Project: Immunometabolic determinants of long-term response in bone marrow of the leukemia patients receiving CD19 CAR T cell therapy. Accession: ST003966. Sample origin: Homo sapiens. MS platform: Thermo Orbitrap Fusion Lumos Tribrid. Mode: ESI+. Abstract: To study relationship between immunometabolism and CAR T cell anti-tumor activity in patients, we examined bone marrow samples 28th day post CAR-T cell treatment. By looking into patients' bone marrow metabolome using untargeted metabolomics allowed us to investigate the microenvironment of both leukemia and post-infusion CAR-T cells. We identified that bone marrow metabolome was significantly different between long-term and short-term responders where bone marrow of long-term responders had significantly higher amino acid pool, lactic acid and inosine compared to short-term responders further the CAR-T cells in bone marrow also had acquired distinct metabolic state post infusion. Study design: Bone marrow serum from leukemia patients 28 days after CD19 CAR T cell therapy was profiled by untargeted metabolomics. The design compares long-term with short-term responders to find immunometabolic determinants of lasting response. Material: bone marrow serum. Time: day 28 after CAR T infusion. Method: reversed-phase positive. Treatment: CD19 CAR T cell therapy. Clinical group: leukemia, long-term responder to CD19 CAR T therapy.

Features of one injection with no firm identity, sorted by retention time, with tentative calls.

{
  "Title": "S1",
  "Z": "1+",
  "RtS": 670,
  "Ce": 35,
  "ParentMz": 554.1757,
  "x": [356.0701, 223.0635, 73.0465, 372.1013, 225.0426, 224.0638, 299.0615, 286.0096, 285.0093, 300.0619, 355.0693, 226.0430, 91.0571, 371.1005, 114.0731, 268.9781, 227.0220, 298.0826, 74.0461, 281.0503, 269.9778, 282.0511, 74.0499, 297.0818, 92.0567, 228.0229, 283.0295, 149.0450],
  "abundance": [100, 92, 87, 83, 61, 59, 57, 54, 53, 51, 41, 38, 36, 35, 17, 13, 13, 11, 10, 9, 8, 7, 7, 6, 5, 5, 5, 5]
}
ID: Reads as siloxane background ion.

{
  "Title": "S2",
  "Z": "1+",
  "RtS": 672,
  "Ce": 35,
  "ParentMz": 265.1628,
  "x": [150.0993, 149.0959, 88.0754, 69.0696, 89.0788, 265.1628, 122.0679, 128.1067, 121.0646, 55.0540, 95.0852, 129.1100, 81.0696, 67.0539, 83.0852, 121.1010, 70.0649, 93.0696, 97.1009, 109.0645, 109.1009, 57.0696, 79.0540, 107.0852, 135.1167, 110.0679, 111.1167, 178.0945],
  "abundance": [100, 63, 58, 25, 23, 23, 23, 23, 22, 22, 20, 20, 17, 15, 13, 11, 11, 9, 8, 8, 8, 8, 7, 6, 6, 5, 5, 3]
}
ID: Likely formula C15H21NO3 ([M+H]+, ion C15H22NO3+). The selected precursor is its M+1 isotope peak. The spectrum may be mixed.

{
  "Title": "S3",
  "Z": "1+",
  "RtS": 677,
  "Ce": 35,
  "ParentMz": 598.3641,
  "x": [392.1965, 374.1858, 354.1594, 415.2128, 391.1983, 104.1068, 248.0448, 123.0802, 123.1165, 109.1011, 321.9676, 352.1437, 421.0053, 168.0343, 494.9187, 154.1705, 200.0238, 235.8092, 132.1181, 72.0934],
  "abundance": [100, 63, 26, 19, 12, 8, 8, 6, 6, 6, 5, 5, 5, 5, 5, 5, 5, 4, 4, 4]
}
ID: Low-mass fragments fit 123.1165 C9H15+, 123.0802 C8H11O+, 109.1011 C8H13+, 104.1068 C5H14NO+. Ranked ion formulas (unconfirmed): C37H48N3O4+ 0.43. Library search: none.

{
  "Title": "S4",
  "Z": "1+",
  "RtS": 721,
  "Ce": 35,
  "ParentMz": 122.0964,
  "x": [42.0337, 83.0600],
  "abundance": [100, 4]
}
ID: Likely formula C8H11N ([M+H]+, ion C8H12N+).
Peak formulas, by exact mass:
- 42.0337 C2H4N+ (C6H8 lost)

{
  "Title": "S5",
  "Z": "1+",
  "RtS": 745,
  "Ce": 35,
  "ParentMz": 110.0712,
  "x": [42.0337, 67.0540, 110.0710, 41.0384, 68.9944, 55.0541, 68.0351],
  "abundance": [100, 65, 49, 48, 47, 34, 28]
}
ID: Likely formula C5H7N3 ([M+H]+, ion C5H8N3+).
Peak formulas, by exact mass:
- 41.0384 C3H5+ (C2H3N3 lost)
- 42.0337 C2H4N+ (C3H4N2 lost)
- 55.0541 C4H7+ (CHN3 lost)
- 110.0710 C5H8N3+ precursor

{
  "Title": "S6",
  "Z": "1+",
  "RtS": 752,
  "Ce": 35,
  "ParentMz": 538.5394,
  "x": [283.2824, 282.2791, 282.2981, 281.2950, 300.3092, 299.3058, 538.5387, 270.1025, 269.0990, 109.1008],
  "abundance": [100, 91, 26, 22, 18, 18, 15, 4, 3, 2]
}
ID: The ion is C34H69N2O2+. The selected precursor is its M+1 isotope peak.

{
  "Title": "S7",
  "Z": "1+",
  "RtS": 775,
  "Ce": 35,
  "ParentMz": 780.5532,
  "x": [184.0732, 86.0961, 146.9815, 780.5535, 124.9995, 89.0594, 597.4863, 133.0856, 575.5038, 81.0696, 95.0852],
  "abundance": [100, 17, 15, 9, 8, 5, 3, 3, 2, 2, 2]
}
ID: Tentative composition C42H80NNaO8P+. This ion alone may not settle the call.
Peak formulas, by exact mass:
- 86.0961 C5H12N+
- 146.9815 C2H5NaO4P+
- 780.5535 C42H80NNaO8P+ precursor

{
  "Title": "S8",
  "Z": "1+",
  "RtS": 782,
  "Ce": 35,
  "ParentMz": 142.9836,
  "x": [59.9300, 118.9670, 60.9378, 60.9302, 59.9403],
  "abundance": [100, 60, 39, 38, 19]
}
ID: Reads as inorganic or metal-containing ion. The spectrum may be mixed.

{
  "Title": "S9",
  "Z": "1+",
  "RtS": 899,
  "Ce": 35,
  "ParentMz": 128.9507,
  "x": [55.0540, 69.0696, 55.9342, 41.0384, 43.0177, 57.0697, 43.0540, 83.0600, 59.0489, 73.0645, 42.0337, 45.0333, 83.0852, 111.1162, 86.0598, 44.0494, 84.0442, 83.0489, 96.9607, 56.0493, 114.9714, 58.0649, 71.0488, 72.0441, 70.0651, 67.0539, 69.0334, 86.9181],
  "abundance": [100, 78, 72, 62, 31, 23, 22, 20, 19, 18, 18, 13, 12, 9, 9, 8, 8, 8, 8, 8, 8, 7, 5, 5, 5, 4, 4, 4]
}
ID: Tentative composition C2H3Cl2O2+. This spectrum alone may not be enough to confirm it. Much of the strong signal is not assigned to this ion. The spectrum may be mixed.
